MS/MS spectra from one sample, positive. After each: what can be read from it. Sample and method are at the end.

{"spectrum_id": "F1", "selected_ion_mz": 167.0928, "precursor_charge": "1+", "peaks": [[167.093, 100, "C7H11N4O+ precursor"], [162.969, 3], [149.023, 3], [144.958, 3], [143.968, 16], [142.967, 3], [140.082, 3, "C6H10N3O+ (loss of HCN)"], [139.098, 64, "C6H11N4+ (loss of CO)"], [125.090, 1], [125.082, 7, "C5H9N4+ (loss of C2H2O)"], [122.072, 42, "C6H8N3+ (loss of CH3NO)"], [119.019, 2], [107.050, 2], [81.045, 23, "C4H5N2+ (loss of C3H6N2O)"]]}
Assignment: Tentatively 4-amino-5-formamidomethyl-2-methylpyrimidine, Cc1ncc(CNC=O)c(N)n1 (C7H10N4O, [M+H]+). Likely class: Diazines. Eluted at 0.3 min.
Candidates for C7H10N4O [M+H]+, with the chance of each: 4-amino-5-formamidomethyl-2-methylpyrimidine, Cc1ncc(CNC=O)c(N)n1 61%; something else 39%

{"spectrum_id": "F2", "selected_ion_mz": 206.0455, "precursor_charge": "1+", "peaks": [[206.046, 100, "C5H13NNaO4S+ precursor"], [188.092, 3], [146.972, 60, "C2H4NaO4S+ (loss of C3H9N)"], [126.090, 3, "C5H13NNaO+ from *OCC[N+](C)(C)C"], [86.097, 20, "C5H12N+"], [83.926, 2]]}
Assignment: [M+Na]+ of C5H13NO4S, probably choline sulfate, C[N+](C)(C)CCOS(=O)(=O)[O-]. Eluted at 0.4 min.
Candidates for C5H13NO4S [M+Na]+, with the chance of each: choline sulfate, C[N+](C)(C)CCOS(=O)(=O)[O-] 80%; something else 20%

{"spectrum_id": "F3", "selected_ion_mz": 285.0943, "precursor_charge": "1+", "peaks": [[285.094, 100, "C11H18NaO7+ precursor"], [223.095, 24, "C10H16NaO4+ (loss of CH2O3)"], [220.276, 6], [144.976, 7, "C2H2NaO6+"], [67.899, 5]]}
Assignment: Tentative composition C11H18NaO7+. Eluted at 0.4 min.

{"spectrum_id": "F4", "selected_ion_mz": 700.2816, "precursor_charge": "1+", "peaks": [[530.901, 9], [341.137, 10], [308.378, 14], [276.709, 8], [235.096, 28, "C13H15O4+"], [205.086, 18, "C12H13O3+"], [187.075, 30, "C12H11O2+"], [175.076, 100, "C11H11O2+"], [143.049, 10, "C10H7O+"], [137.059, 38, "C8H9O2+"], [128.127, 8], [84.874, 7], [77.092, 10]]}
Assignment: [M+NH4]+ of C32H42O16; a weak lead is Pinoresinol diglucoside, COc1cc(C2OCC3C(c4ccc(OC5OC(CO)C(O)C(O)C5O)c(OC)c4)OCC23)ccc1OC1OC(CO)C(O)C(O)C1O or something close to it. Likely class: Lignan glycosides. Eluted at 2.5 min.
Candidates for C32H42O16 [M+NH4]+, with the chance of each: Pinoresinol diglucoside, COc1cc(C2OCC3C(c4ccc(OC5OC(CO)C(O)C(O)C5O)c(OC)c4)OCC23)ccc1OC1OC(CO)C(O)C(O)C1O 61%; something else 39%

{"spectrum_id": "F5", "selected_ion_mz": 270.1928, "precursor_charge": "1+", "peaks": [[270.193, 100, "C12H24N5O2+ precursor"], [253.166, 10, "C12H21N4O2+ (loss of NH3)"], [211.145, 87, "C11H19N2O2+ (loss of CH5N3)"], [183.150, 17, "C10H19N2O+ (loss of C2H5N3O)"], [94.910, 5], [63.073, 4], [60.056, 6]]}
Assignment: [M+H]+ of C12H23N5O2; a weak lead is cyclo(L-Leu-Arg), CC(C)CC1NC(=O)C(CCCNC(=N)N)NC1=O or something close to it. Likely class: Carboxylic acids and derivatives. Eluted at 0.6 min.
Candidates for C12H23N5O2 [M+H]+, with the chance of each: cyclo(L-Leu-Arg), CC(C)CC1NC(=O)C(CCCNC(=N)N)NC1=O 36%; CCC(C)C1NC(=O)C(CCCNC(=N)N)NC1=O (in silico) 8%; something else 56%

{"spectrum_id": "F6", "selected_ion_mz": 465.2076, "precursor_charge": "1+", "peaks": [[465.208, 52, "C19H33N2O11+ precursor"], [303.155, 100, "C13H23N2O6+"], [285.143, 5], [250.108, 14, "C13H16NO4+"], [235.108, 28, "C12H15N2O3+"], [218.081, 15, "C12H12NO3+"], [188.092, 8, "C8H14NO4+"], [176.071, 8, "C10H10NO2+"], [138.055, 7, "C7H8NO2+"], [116.071, 23, "C5H10NO2+"], [99.044, 15, "C5H7O2+"], [98.061, 59, "C5H8NO+"], [85.029, 9, "C4H5O2+"], [71.050, 10, "C4H7O+"]]}
Assignment: [M+H]+ of C19H32N2O11; a weak lead is COC1=C(NC(CCC(N)=O)COC2OC(CO)C(O)C(O)C2O)CC(O)(CO)CC1=O or something close to it. Eluted at 0.3 min.
Candidates for C19H32N2O11 [M+H]+, with the chance of each: COC1=C(NC(CCC(N)=O)COC2OC(CO)C(O)C(O)C2O)CC(O)(CO)CC1=O 26%; COC1=C(NC(CCC(N)=O)COC2C(CO)OC(O)C(O)C2O)CC(O)(CO)CC1=O 13%; something else 61%

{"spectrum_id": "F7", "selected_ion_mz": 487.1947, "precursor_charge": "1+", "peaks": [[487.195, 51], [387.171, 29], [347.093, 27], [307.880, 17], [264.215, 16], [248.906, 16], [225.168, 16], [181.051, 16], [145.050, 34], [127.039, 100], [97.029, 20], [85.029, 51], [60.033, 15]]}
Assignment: By mass alone: 145.050 C6H9O4+, 127.039 C6H7O3+, 97.029 C5H5O2+, 85.029 C4H5O2+. No formula scored well. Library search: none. Eluted at 0.4 min.

{"spectrum_id": "F8", "selected_ion_mz": 862.3344, "precursor_charge": "1+", "peaks": [[325.113, 6, "C12H21O10+"], [235.098, 15, "C13H15O4+"], [205.086, 12, "C12H13O3+"], [187.076, 10, "C12H11O2+"], [175.076, 65, "C11H11O2+"], [163.060, 20, "C6H11O5+"], [145.050, 81, "C6H9O4+"], [137.060, 23, "C8H9O2+"], [127.039, 46, "C6H7O3+"], [109.029, 12, "C6H5O2+"], [97.029, 29, "C5H5O2+"], [91.040, 6, "C3H7O3+"], [85.029, 100, "C4H5O2+"], [57.034, 6, "C3H5O+"]]}
Assignment: [M+NH4]+ of C38H52O21; a weak lead is COc1cc(C2OCC3C(c4ccc(OC5OC(COC6OC(CO)C(O)C(O)C6O)C(O)C(O)C5OC5OC(CO)C(O)C(O)C5O)c(OC)c4)OCC23)ccc1O or something close to it. Likely class: Lignan glycosides. Eluted at 2.5 min.
Candidates for C38H52O21 [M+NH4]+, with the chance of each: COc1cc(C2OCC3C(c4ccc(OC5OC(COC6OC(CO)C(O)C(O)C6O)C(O)C(O)C5OC5OC(CO)C(O)C(O)C5O)c(OC)c4)OCC23)ccc1O 24%; COc1cc(C2OCC3C(c4ccc(OC5OC(COC6OC(COC7OC(CO)C(O)C(O)C7O)C(O)C(O)C6O)C(O)C(O)C5O)c(OC)c4)OCC23)ccc1O (in silico) 3%; something else 73%

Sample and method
Organism listed for the study: Homo sapiens
Acquired on: Q Exactive
Study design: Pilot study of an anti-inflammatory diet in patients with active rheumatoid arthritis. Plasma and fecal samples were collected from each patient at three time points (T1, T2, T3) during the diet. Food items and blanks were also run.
Extract: methanol-water (1:1)
Method: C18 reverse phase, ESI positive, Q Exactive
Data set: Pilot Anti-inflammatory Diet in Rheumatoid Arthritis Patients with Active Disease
Keywords: rheumatoid arthritis, diet
Repository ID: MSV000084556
